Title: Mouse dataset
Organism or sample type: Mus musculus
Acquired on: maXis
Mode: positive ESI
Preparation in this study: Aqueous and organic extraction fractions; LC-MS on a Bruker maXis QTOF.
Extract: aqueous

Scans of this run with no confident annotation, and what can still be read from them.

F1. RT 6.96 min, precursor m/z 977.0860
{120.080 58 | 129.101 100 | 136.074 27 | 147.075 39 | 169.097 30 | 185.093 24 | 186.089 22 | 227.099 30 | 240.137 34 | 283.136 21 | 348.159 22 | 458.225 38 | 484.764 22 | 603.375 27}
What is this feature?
By mass alone: 147.075 C5H11N2O3+, 120.080 C8H10N+. Possible markers: 120.080 (phenylalanine immonium).

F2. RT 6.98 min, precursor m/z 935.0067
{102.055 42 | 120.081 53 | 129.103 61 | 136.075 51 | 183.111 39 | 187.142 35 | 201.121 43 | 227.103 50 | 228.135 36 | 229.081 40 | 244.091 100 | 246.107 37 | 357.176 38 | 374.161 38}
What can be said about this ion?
By mass alone: 129.103 C6H13N2O+, 120.081 C8H10N+, 102.055 C4H8NO2+. Possible markers: 120.081 (phenylalanine immonium).

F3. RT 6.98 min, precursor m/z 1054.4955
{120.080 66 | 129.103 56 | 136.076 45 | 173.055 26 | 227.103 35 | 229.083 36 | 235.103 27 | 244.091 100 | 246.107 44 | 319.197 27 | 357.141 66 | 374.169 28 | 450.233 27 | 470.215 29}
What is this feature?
By mass alone: 129.103 C6H13N2O+, 120.080 C8H10N+. Possible markers: 120.080 (phenylalanine immonium).

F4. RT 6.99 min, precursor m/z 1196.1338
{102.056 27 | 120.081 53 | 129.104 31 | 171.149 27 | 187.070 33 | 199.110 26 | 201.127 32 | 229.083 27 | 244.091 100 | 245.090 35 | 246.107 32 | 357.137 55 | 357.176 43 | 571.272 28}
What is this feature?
By mass alone: 120.081 C8H10N+. Possible markers: 120.081 (phenylalanine immonium).

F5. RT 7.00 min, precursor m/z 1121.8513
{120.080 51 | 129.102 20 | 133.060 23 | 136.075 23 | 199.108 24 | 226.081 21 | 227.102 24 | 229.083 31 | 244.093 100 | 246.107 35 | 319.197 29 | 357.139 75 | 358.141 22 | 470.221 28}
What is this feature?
By mass alone: 120.080 C8H10N+. Possible markers: 120.080 (phenylalanine immonium).

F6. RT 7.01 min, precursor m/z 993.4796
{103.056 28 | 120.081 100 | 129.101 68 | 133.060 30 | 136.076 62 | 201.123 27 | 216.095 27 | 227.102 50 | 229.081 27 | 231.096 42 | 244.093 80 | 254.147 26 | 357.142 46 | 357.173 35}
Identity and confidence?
By mass alone: 136.076 C8H10NO+, 120.081 C8H10N+. Possible markers: 136.076 (tyrosine immonium), 120.081 (phenylalanine immonium).

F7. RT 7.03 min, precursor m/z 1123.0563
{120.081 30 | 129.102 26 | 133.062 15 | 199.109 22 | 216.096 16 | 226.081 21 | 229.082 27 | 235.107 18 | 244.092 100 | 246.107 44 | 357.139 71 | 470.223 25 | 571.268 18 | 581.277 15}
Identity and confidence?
By mass alone: 120.081 C8H10N+. Possible markers: 120.081 (phenylalanine immonium).

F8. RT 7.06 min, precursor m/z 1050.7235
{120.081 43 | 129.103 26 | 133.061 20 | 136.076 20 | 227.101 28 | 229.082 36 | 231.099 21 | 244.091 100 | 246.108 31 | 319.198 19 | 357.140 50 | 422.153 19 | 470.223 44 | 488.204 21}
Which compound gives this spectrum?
By mass alone: 129.103 C6H13N2O+, 120.081 C8H10N+. Possible markers: 120.081 (phenylalanine immonium).

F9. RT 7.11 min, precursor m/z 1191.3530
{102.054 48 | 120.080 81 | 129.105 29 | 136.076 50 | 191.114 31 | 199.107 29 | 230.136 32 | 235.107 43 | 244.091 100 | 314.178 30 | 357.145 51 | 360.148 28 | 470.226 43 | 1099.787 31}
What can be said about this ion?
By mass alone: 136.076 C8H10NO+, 102.054 C4H8NO2+. Possible markers: 136.076 (tyrosine immonium).

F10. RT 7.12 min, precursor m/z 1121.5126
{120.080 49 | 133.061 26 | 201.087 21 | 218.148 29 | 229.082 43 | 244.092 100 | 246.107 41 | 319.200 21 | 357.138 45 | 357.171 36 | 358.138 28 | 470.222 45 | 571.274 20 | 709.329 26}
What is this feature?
By mass alone: 120.080 C8H10N+. Possible markers: 120.080 (phenylalanine immonium).

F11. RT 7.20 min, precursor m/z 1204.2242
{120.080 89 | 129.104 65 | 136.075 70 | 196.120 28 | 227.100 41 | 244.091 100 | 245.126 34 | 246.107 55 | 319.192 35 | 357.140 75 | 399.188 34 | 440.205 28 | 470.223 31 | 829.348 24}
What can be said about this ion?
By mass alone: 120.080 C8H10N+. Possible markers: 120.080 (phenylalanine immonium).

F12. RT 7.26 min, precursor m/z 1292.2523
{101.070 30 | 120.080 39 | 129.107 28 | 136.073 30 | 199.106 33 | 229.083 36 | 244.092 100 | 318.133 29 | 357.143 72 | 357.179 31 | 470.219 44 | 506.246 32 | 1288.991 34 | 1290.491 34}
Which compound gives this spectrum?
By mass alone: 120.080 C8H10N+, 101.070 C4H9N2O+. Possible markers: 120.080 (phenylalanine immonium).

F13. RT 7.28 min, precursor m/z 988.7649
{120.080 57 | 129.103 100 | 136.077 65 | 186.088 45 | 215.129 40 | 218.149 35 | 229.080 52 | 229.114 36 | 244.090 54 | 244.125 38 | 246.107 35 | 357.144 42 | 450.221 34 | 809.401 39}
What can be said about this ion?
By mass alone: 136.077 C8H10NO+, 129.103 C6H13N2O+, 120.080 C8H10N+. Possible markers: 136.077 (tyrosine immonium), 120.080 (phenylalanine immonium).

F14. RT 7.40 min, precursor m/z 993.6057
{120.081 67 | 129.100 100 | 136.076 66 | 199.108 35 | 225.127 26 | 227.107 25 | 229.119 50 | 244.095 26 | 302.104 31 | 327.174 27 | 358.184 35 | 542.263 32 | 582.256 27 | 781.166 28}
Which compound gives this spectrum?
By mass alone: 136.076 C8H10NO+, 120.081 C8H10N+. Possible markers: 136.076 (tyrosine immonium), 120.081 (phenylalanine immonium).

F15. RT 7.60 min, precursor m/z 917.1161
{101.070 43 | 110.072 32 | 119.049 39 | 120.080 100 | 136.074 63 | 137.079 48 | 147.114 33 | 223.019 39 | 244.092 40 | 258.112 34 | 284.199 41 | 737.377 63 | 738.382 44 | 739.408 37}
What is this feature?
By mass alone: 120.080 C8H10N+, 101.070 C4H9N2O+. Possible markers: 120.080 (phenylalanine immonium).

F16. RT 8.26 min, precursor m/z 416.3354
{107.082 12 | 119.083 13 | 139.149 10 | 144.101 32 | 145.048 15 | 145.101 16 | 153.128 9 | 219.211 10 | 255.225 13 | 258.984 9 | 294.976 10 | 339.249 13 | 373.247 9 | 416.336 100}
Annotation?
By mass alone: 153.128 C10H17O+, 139.149 C10H19+.

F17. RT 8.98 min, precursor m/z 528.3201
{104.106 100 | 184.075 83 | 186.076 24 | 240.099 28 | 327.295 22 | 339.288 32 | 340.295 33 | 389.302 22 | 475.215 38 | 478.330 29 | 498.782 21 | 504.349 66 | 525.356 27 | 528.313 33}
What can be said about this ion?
By mass alone: 104.106 C5H14NO+. Possible markers: 104.106 (choline).

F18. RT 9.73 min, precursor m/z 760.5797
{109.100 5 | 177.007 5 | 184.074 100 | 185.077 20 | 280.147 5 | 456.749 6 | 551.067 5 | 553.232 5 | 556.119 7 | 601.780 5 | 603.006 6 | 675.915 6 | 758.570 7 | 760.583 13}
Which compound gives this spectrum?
Tentatively the lipid PC 34:1 (C42H82NO8P, [M+H]+).
Peak assignments: 760.583 precursor; 184.074 C5H15NO4P+

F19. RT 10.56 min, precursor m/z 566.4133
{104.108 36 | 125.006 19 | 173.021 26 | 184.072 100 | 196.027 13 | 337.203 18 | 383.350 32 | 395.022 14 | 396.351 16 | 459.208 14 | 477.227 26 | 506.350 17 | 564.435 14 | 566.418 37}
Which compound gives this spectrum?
Ion formula probably C29H61NO7P+. This scan alone may not settle the call.

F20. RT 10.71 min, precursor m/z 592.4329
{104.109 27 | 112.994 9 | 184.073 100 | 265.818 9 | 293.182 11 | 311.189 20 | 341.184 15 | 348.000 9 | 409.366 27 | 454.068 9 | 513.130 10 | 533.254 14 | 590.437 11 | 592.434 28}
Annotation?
Probably PC O-23:1, C31H62NO7P, as [M+H]+.
Peak assignments: 592.434 precursor; 409.366 C26H49O3+; 184.073 C5H15NO4P+

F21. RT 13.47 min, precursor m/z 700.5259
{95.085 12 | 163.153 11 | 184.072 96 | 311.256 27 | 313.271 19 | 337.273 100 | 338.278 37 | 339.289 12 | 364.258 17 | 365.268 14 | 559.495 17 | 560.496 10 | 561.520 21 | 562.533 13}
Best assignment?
Composition C39H75NO7P+; not identified further. Likely class: Glycerophospholipids. This scan alone may not settle the call.
Peak assignments: 561.520 C37H69O3+; 365.268 C22H37O4+; 339.289 C21H39O3+; 337.273 C21H37O3+; 311.256 C19H35O3+; 184.072 C5H15NO4P+; 95.085 C7H11+
